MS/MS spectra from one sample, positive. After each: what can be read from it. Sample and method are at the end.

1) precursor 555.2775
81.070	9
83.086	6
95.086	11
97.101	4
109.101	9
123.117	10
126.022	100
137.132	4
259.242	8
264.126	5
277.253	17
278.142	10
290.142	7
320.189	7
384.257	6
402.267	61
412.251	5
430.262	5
Likely formula C24H46N2O8S2 ([M+H]+, ion C24H47N2O8S2+). Confidence 0.76. It comes off at 7.2 min.
Peak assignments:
  81.070: C6H9+
  83.086: C6H11+
  95.086: C7H11+
  97.101: C7H13+
  109.101: C8H13+
  123.117: C9H15+
  126.022: C2H8NO3S+
  137.132: C10H17+
  259.242: C19H31+
  264.126: C11H22NO4S+
  277.253: C19H33O+
  278.142: C12H24NO4S+
  290.142: C13H24NO4S+
  320.189: C15H30NO4S+
  384.257: C21H38NO3S+
  402.267: C21H40NO4S+
  412.251: C22H38NO4S+
  430.262: C22H40NO5S+

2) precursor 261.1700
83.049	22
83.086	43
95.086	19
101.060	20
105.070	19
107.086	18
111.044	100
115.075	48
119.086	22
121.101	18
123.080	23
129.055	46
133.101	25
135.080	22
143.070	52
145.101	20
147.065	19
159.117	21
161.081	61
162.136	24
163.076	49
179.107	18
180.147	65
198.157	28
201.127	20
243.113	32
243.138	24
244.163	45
Tentative composition C13H25O5+. Confidence 0.60. It comes off at 7.3 min.
Peak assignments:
  83.049: C5H7O+
  83.086: C6H11+
  95.086: C7H11+
  101.060: C5H9O2+
  105.070: C8H9+
  107.086: C8H11+
  111.044: C6H7O2+
  115.075: C6H11O2+
  119.086: C9H11+
  129.055: C6H9O3+
  135.080: C9H11O+
  143.070: C7H11O3+
  145.101: C11H13+
  147.065: C6H11O4+
  159.117: C12H15+
  161.081: C7H13O4+
  163.076: C10H11O2+
  179.107: C11H15O2+
Chance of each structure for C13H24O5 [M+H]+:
  CC(C)(C)OC(=O)CC1CC(CO)OC(C)(C)O1 19%
  6-O-(6-hydroxyhexyl) 1-O-methyl hexanedioate, COC(=O)CCCCC(=O)OCCCCCCO 15%
  other 66%

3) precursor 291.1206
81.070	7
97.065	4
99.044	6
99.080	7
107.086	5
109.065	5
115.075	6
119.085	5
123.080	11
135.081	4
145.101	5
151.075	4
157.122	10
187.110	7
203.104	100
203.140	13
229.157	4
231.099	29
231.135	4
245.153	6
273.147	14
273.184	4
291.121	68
Likely formula C14H20O5 ([M+Na]+, ion C14H20NaO5+). Confidence 0.85. It comes off at 7.4 min.
Peak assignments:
  81.070: C6H9+
  97.065: C6H9O+
  99.044: C5H7O2+
  99.080: C6H11O+
  107.086: C8H11+
  109.065: C7H9O+
  115.075: C6H11O2+
  119.085: C9H11+
  135.081: C9H11O+
  145.101: C11H13+
  151.075: C9H11O2+
  157.122: C9H17O2+
  187.110: C11H16NaO+
  203.104: C11H16NaO2+
  203.140: C12H20NaO+
  231.099: C12H16NaO3+
  291.121: C14H20NaO5+ (precursor)

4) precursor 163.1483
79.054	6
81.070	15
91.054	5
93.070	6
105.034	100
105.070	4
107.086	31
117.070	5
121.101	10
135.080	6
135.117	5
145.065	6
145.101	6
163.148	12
Tentative composition C12H19+. May be an in-source fragment. It comes off at 7.4 min.

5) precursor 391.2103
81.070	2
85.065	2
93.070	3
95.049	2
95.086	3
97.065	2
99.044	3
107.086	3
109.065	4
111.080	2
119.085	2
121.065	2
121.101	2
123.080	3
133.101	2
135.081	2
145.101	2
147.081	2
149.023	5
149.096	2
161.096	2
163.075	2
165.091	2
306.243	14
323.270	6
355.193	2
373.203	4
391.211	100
Tentative composition C20H32NaO6+. This ion alone may not settle the call. Confidence 0.76. It comes off at 7.5 min.
Peak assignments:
  81.070: C6H9+
  85.065: C5H9O+
  93.070: C7H9+
  95.049: C6H7O+
  95.086: C7H11+
  97.065: C6H9O+
  99.044: C5H7O2+
  107.086: C8H11+
  109.065: C7H9O+
  111.080: C7H11O+
  119.085: C9H11+
  121.065: C8H9O+
  135.081: C9H11O+
  145.101: C11H13+
  147.081: C10H11O+
  149.023: C8H5O3+
  149.096: C10H13O+
  161.096: C11H13O+
  163.075: C10H11O2+
  165.091: C10H13O2+
  391.211: C20H32NaO6+ (precursor)

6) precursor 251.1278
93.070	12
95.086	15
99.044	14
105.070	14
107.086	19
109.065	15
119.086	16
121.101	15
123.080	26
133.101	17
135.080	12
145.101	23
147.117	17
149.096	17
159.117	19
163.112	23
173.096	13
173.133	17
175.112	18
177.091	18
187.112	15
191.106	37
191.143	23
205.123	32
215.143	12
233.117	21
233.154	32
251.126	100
Precursor loses H2O to 233.117, CH2O2 to 205.123, C2H4O2 to 191.106, C5H8O4 to 119.086. By mass alone: 173.133 C13H17+, 163.112 C11H15O+, 159.117 C12H15+, 149.096 C10H13O+, 147.117 C11H15+, 145.101 C11H13+, 135.080 C9H11O+, 119.086 C9H11+, 109.065 C7H9O+, 107.086 C8H11+, 105.070 C8H9+, 99.044 C5H7O2+, 95.086 C7H11+, 93.070 C7H9+. No formula scored well. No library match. It comes off at 7.5 min.

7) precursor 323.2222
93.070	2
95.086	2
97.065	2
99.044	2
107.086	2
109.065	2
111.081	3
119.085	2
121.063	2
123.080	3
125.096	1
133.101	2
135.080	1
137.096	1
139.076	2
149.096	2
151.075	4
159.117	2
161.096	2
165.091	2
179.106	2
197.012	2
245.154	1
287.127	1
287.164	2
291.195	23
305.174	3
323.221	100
Tentative composition C19H31O4+. Confidence 0.78. It comes off at 7.6 min.
Peak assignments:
  93.070: C7H9+
  95.086: C7H11+
  97.065: C6H9O+
  99.044: C5H7O2+
  107.086: C8H11+
  109.065: C7H9O+
  111.081: C7H11O+
  119.085: C9H11+
  125.096: C8H13O+
  135.080: C9H11O+
  137.096: C9H13O+
  139.076: C8H11O2+
  149.096: C10H13O+
  151.075: C9H11O2+
  159.117: C12H15+
  161.096: C11H13O+
  165.091: C10H13O2+
  179.106: C11H15O2+
  245.154: C16H21O2+
  291.195: C18H27O3+
  323.221: C19H31O4+ (precursor)

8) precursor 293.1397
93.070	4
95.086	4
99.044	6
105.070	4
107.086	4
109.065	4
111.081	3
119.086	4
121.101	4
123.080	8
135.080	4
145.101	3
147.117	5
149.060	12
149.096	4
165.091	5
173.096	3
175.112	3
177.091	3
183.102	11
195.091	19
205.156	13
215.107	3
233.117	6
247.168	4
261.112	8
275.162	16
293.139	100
Precursor loses CH4O to 261.112, C2H4O2 to 233.117. By mass alone: 165.091 C10H13O2+, 149.096 C10H13O+, 147.117 C11H15+, 145.101 C11H13+, 135.080 C9H11O+, 119.086 C9H11+, 111.081 C7H11O+, 109.065 C7H9O+, 107.086 C8H11+, 105.070 C8H9+, 99.044 C5H7O2+, 95.086 C7H11+, 93.070 C7H9+. No formula scored well. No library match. It comes off at 7.6 min.

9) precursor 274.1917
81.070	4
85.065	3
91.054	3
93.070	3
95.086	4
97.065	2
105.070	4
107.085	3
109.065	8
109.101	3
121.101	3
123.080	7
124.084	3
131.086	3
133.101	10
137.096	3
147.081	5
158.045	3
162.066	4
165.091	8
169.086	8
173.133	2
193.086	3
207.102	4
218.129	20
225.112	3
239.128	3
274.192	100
Precursor loses C4H8 to 218.129. By mass alone: 173.133 C13H17+, 137.096 C9H13O+, 131.086 C10H11+, 109.101 C8H13+, 109.065 C7H9O+, 107.085 C8H11+, 105.070 C8H9+, 97.065 C6H9O+, 95.086 C7H11+, 93.070 C7H9+, 91.054 C7H7+, 85.065 C5H9O+, 81.070 C6H9+. Possible markers: 91.054 (benzyl or tropylium). No formula scored well. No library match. It comes off at 7.7 min.

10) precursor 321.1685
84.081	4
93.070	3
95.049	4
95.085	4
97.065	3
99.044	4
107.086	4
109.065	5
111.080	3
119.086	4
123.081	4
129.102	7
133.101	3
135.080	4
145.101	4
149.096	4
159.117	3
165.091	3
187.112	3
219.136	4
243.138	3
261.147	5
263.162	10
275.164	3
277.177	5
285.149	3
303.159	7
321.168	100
Precursor loses CO2 to 277.177, C2H4O2 to 261.147. By mass alone: 159.117 C12H15+, 149.096 C10H13O+, 145.101 C11H13+, 135.080 C9H11O+, 129.102 C6H13N2O+, 119.086 C9H11+, 111.080 C7H11O+, 109.065 C7H9O+, 107.086 C8H11+, 99.044 C5H7O2+, 97.065 C6H9O+, 95.085 C7H11+, 95.049 C6H7O+, 93.070 C7H9+, 84.081 C5H10N+. Possible markers: 84.081 (lysine or pipecolate immonium). No formula scored well. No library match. It comes off at 7.7 min.

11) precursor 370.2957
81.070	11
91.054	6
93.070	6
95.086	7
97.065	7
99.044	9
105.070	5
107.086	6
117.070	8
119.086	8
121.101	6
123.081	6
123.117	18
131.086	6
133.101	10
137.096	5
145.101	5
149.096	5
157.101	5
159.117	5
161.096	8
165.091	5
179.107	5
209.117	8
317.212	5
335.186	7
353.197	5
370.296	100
Tentative composition C21H40NO4+. Confidence 0.83. It comes off at 7.8 min.
Peak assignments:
  81.070: C6H9+
  91.054: C7H7+
  93.070: C7H9+
  95.086: C7H11+
  97.065: C6H9O+
  99.044: C5H7O2+
  105.070: C8H9+
  107.086: C8H11+
  117.070: C9H9+
  119.086: C9H11+
  123.117: C9H15+
  131.086: C10H11+
  137.096: C9H13O+
  145.101: C11H13+
  149.096: C10H13O+
  157.101: C12H13+
  159.117: C12H15+
  161.096: C11H13O+
  165.091: C10H13O2+
  179.107: C11H15O2+
  370.296: C21H40NO4+ (precursor)

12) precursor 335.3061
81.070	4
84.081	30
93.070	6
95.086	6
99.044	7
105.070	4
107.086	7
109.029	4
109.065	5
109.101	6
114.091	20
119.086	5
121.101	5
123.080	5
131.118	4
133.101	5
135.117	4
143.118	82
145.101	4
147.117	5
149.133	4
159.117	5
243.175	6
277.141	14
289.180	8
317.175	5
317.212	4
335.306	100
Likely formula C21H38N2O ([M+H]+, ion C21H39N2O+). Confidence 0.75. It comes off at 7.8 min.
Peak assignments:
  81.070: C6H9+
  84.081: C5H10N+
  93.070: C7H9+
  95.086: C7H11+
  105.070: C8H9+
  107.086: C8H11+
  109.065: C7H9O+
  109.101: C8H13+
  114.091: C6H12NO+
  119.086: C9H11+
  131.118: C6H15N2O+
  135.117: C10H15+
  143.118: C7H15N2O+
  145.101: C11H13+
  147.117: C11H15+
  149.133: C11H17+
  159.117: C12H15+
  335.306: C21H39N2O+ (precursor)
Chance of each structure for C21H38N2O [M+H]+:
  CC(=O)NCCCCNCC=C(C)CCC=C(C)CCC=C(C)C (in silico) 12%
  other 88%

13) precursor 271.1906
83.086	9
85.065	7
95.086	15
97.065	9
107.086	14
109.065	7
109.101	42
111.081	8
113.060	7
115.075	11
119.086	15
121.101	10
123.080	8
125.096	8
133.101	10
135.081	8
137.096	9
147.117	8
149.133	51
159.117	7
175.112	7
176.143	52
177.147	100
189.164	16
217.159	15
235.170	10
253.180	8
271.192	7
Likely formula C15H26O4 ([M+H]+, ion C15H27O4+). Confidence 0.87. It comes off at 7.8 min.
Peak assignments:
  83.086: C6H11+
  85.065: C5H9O+
  95.086: C7H11+
  97.065: C6H9O+
  107.086: C8H11+
  109.065: C7H9O+
  109.101: C8H13+
  111.081: C7H11O+
  113.060: C6H9O2+
  115.075: C6H11O2+
  119.086: C9H11+
  125.096: C8H13O+
  135.081: C9H11O+
  137.096: C9H13O+
  147.117: C11H15+
  149.133: C11H17+
  159.117: C12H15+
  175.112: C12H15O+
  189.164: C14H21+
  217.159: C15H21O+
  235.170: C15H23O2+
  253.180: C15H25O3+
  271.192: C15H27O4+ (precursor)

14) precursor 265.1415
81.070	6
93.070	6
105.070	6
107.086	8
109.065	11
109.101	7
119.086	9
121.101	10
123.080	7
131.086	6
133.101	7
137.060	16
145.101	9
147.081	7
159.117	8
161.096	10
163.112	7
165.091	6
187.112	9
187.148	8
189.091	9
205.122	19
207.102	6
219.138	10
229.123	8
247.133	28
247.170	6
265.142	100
The ion is C13H22NaO4+. This ion alone may not settle the call. Confidence 0.98. It comes off at 7.8 min.
Peak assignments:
  81.070: C6H9+
  93.070: C7H9+
  105.070: C8H9+
  107.086: C8H11+
  109.065: C7H9O+
  109.101: C8H13+
  119.086: C9H11+
  131.086: C10H11+
  137.060: C8H9O2+
  145.101: C11H13+
  147.081: C10H11O+
  159.117: C12H15+
  161.096: C11H13O+
  163.112: C11H15O+
  165.091: C10H13O2+
  187.112: C13H15O+
  205.122: C13H17O2+
  265.142: C13H22NaO4+ (precursor)

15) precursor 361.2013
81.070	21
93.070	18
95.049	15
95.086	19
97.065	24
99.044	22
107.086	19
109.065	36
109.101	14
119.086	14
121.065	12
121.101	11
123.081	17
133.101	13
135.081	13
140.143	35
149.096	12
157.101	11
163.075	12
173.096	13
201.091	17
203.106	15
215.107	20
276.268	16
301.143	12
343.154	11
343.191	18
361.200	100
Likely formula C21H28O5 ([M+H]+, ion C21H29O5+). Confidence 0.72. It comes off at 8.0 min.
Peak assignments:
  81.070: C6H9+
  93.070: C7H9+
  95.049: C6H7O+
  95.086: C7H11+
  97.065: C6H9O+
  99.044: C5H7O2+
  107.086: C8H11+
  109.065: C7H9O+
  109.101: C8H13+
  119.086: C9H11+
  121.065: C8H9O+
  135.081: C9H11O+
  149.096: C10H13O+
  157.101: C12H13+
  163.075: C10H11O2+
  173.096: C12H13O+
  201.091: C13H13O2+
  203.106: C13H15O2+
  215.107: C14H15O2+
  301.143: C18H21O4+
  343.191: C21H27O4+
  361.200: C21H29O5+ (precursor)

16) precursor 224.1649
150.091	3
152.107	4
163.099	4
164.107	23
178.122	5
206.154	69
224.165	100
Likely formula C13H21NO2 ([M+H]+, ion C13H22NO2+). Confidence 0.84. It comes off at 8.0 min.
Peak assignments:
  150.091: C9H12NO+
  152.107: C9H14NO+
  164.107: C10H14NO+
  178.122: C11H16NO+
  206.154: C13H20NO+
  224.165: C13H22NO2+ (precursor)

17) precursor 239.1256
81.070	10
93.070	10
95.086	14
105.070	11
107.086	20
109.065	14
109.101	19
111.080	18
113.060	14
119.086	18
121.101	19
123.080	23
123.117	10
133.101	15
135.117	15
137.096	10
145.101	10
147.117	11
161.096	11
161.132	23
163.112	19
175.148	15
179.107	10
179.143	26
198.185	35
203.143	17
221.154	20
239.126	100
The ion is C11H20NaO4+. This ion alone may not settle the call. Confidence 0.98. It comes off at 8.0 min.
Peak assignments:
  81.070: C6H9+
  93.070: C7H9+
  95.086: C7H11+
  105.070: C8H9+
  107.086: C8H11+
  109.065: C7H9O+
  109.101: C8H13+
  111.080: C7H11O+
  113.060: C6H9O2+
  119.086: C9H11+
  123.117: C9H15+
  135.117: C10H15+
  137.096: C9H13O+
  145.101: C11H13+
  147.117: C11H15+
  161.096: C11H13O+
  163.112: C11H15O+
  179.107: C11H15O2+
  239.126: C11H20NaO4+ (precursor)

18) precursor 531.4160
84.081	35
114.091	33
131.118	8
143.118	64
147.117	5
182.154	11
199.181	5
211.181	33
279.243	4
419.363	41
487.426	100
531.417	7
Likely formula C32H54N2O4 ([M+H]+, ion C32H55N2O4+). Confidence 0.81. It comes off at 8.3 min.
Peak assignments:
  84.081: C5H10N+
  114.091: C6H12NO+
  131.118: C6H15N2O+
  143.118: C7H15N2O+
  147.117: C11H15+
  182.154: C11H20NO+
  199.181: C11H23N2O+
  211.181: C12H23N2O+
  279.243: C17H31N2O+
  419.363: C26H47N2O2+
  487.426: C31H55N2O2+
  531.417: C32H55N2O4+ (precursor)

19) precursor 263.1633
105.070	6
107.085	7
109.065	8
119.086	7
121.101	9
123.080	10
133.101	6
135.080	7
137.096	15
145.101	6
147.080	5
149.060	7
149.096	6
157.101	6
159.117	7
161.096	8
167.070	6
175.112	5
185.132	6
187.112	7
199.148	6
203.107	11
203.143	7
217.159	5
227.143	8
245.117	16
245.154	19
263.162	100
Precursor loses H2O to 245.154, 2 H2O to 227.143, C2H4O2 to 203.143, CH2O2 + H2O to 199.148. By mass alone: 167.070 C9H11O3+, 159.117 C12H15+, 157.101 C12H13+, 149.096 C10H13O+, 145.101 C11H13+, 137.096 C9H13O+, 135.080 C9H11O+, 119.086 C9H11+, 109.065 C7H9O+, 107.085 C8H11+, 105.070 C8H9+. No formula scored well. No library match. It comes off at 8.3 min.

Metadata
Source given for the study: environmental samples
MS platform: Q Exactive
Preparation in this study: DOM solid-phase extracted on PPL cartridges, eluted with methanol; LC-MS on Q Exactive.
Setting: water depth 2 m
Material: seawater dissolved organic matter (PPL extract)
Extract: PPL solid-phase extraction, methanol
Title: DOM - Patagonia Fjord
